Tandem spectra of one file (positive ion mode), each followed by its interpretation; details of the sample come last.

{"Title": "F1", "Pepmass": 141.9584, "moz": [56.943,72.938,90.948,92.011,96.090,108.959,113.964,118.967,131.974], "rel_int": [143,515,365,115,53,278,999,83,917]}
Reads as inorganic or metal-containing ion. tR 871 s.

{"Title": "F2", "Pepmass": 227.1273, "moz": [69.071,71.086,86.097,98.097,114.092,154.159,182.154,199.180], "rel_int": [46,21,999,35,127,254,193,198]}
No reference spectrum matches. No confident formula. Fragments with one fitting formula: 86.097 C5H12N+. tR 872 s.

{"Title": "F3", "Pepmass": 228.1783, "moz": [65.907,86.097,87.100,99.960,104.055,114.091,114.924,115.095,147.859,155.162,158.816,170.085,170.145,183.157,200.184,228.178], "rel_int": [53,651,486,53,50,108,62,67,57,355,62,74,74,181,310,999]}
The ion is C12H23N2O2+. The selected precursor is its M+1 isotope peak. tR 872 s.

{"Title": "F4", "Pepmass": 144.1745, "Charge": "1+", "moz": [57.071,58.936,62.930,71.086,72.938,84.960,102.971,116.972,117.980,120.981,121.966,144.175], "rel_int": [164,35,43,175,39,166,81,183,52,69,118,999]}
Assigned ions: 71.086 C5H11+, 57.071 C4H9+. The ion is C9H22N+. tR 873 s.

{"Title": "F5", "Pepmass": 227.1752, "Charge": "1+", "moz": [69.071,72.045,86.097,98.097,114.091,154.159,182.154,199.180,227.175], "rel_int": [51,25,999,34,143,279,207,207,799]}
Assigned ions: 154.159 C10H20N+, 86.097 C5H12N+. Tentatively Cyclo(L-leucyl-leucyl), CC(C)CC1NC(=O)C(CC(C)C)NC1=O or a related isomer (C12H22N2O2, [M+H]+). Likely class: Carboxylic acids and derivatives. tR 874 s.
Chance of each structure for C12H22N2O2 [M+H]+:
  Cyclo(L-leucyl-leucyl), CC(C)CC1NC(=O)C(CC(C)C)NC1=O, p=52%
  Cyclo-(Leu-Ile), CCC(C)C1N=C(O)C(CC(C)C)N=C1O, p=4%
  none of these, p=44%

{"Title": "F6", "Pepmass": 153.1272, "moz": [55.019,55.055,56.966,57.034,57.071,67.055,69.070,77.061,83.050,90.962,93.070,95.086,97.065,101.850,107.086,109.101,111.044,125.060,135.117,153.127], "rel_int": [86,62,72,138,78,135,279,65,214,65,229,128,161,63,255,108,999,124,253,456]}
Fragments: 107.086 C8H11+, 69.070 C5H9+. The ion is C10H17O+. tR 875 s.

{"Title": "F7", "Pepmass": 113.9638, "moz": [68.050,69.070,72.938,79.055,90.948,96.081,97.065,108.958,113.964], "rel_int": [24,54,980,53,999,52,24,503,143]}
Probably not a sample metabolite as such: iron adduct ion, FeC2H4NO+. tR 876 s.

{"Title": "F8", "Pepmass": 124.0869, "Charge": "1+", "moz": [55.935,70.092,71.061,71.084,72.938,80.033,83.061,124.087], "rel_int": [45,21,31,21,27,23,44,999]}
Ion formula probably C6H10N3+. This scan alone may not settle the call. tR 877 s.

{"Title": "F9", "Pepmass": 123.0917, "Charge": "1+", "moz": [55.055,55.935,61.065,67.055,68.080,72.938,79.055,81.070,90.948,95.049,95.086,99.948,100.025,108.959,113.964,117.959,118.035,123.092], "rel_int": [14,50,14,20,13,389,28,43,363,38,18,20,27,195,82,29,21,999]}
Ion formula probably C7H11N2+. The call may need more than this one scan. tR 877 s.

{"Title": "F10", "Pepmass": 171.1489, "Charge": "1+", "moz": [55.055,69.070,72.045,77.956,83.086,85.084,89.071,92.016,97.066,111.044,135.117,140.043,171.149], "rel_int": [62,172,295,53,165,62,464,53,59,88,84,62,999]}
Main product ions: 97.066 C6H9O+, 89.071 C3H9N2O+, 83.086 C6H11+, 72.045 C3H6NO+, 69.070 C5H9+, 55.055 C4H7+. [M+H]+ of C9H18N2O; best candidate, uncertain: 3-Cyclohexyl-1,1-dimethylurea, CN(C)C(=O)NC1CCCCC1. tR 883 s.
Chance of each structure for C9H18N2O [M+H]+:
  3-Cyclohexyl-1,1-dimethylurea, CN(C)C(=O)NC1CCCCC1, p=59%
  none of these, p=41%

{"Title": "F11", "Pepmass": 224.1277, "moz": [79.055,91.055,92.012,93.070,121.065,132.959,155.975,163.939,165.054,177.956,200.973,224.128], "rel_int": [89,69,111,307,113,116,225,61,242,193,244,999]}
Ion formula probably C12H18NO3+. tR 885 s.

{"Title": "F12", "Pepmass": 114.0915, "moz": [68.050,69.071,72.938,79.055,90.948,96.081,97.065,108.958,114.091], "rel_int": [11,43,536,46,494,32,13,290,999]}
Fragment formulas: 96.081 C6H10N+, 79.055 C6H7+, 69.071 C5H9+. Ion formula probably C6H12NO+. Some main peaks are unassigned, so the spectrum may be mixed. tR 887 s.

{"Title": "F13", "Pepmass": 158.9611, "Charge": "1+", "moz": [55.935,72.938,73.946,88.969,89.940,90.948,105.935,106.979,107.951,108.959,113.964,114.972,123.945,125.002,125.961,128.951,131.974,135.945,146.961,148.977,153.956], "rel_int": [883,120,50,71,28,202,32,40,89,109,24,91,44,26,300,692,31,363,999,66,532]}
Reads as inorganic or metal-containing ion. tR 888 s.

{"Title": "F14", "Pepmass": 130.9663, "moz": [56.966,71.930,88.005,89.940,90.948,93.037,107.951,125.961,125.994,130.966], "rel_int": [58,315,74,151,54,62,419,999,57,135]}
Reads as inorganic or metal-containing ion. tR 888 s.

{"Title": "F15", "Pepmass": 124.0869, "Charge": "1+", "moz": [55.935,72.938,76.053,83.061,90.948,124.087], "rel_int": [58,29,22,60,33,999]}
Ion formula probably C6H10N3+. This scan alone may not settle the call. tR 899 s.

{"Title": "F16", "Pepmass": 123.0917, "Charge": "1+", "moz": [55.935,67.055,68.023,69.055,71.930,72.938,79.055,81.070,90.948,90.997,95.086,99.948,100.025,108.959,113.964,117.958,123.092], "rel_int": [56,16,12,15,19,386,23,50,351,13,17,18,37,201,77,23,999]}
Ion formula probably C7H11N2+. The call may need more than this one scan. tR 899 s.

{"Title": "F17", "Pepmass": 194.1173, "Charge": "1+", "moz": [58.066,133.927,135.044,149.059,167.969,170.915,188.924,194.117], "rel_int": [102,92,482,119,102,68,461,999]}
Fragment formulas: 149.059 C9H9O2+, 135.044 C8H7O2+, 58.066 C3H8N+. [M]+ of C11H16NO2; best candidate, uncertain: (4-carboxyphenyl)methyl-trimethylazanium, C[N+](C)(C)Cc1ccc(C(=O)O)cc1. tR 900 s.

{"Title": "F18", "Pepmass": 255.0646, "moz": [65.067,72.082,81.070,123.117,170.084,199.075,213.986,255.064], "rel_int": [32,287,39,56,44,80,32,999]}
The ion is C15H11O4+. This scan alone may not settle the call. tR 902 s.

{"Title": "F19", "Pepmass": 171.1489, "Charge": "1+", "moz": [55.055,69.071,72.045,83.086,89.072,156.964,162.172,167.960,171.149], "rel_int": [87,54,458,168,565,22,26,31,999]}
Fragments: 89.072 C3H9N2O+, 83.086 C6H11+, 72.045 C3H6NO+, 55.055 C4H7+. C9H19N2O+; most likely C9H18N2O as [M+H]+. No structure assigned. tR 905 s.
Chance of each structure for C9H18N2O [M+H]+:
  3-Cyclohexyl-1,1-dimethylurea, CN(C)C(=O)NC1CCCCC1, p=28%
  none of these, p=72%

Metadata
MS platform: Q Exactive
This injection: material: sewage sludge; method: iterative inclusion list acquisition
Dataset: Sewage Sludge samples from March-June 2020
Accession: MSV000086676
